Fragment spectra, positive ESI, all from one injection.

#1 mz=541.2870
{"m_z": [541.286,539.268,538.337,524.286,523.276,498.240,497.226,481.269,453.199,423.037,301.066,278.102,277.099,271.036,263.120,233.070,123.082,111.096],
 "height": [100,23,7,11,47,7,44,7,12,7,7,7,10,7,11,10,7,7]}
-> Neutral losses: H2O to 523.276. Formula candidates: C25H41N4O9+ (score 0.19, explains 71%). It comes off at 2.7 min.

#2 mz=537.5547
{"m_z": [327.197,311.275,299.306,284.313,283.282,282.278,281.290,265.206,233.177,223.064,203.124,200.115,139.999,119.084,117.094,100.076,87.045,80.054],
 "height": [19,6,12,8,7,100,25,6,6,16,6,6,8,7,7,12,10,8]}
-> By mass alone: 100.076 C5H10NO+, 87.045 C4H7O2+. It comes off at 9.5 min.

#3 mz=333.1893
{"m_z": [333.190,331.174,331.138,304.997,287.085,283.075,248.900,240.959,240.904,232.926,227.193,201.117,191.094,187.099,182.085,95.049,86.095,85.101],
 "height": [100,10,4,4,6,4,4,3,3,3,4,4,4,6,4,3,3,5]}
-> By mass alone: 95.049 C6H7O+, 85.101 C6H13+. It comes off at 2.7 min.

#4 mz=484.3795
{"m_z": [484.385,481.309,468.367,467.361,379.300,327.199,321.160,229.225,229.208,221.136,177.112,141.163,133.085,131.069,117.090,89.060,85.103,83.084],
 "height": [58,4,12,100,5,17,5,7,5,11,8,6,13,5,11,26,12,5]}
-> By mass alone: 141.163 C10H21+, 89.060 C4H9O2+. It comes off at 5.9 min.

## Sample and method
Sample origin: Homo sapiens
Mass spectrometer: maXis
Study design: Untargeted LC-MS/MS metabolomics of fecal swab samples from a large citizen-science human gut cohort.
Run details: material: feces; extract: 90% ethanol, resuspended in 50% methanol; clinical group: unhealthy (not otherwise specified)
Data set: AmericanGut3K dataset
MassIVE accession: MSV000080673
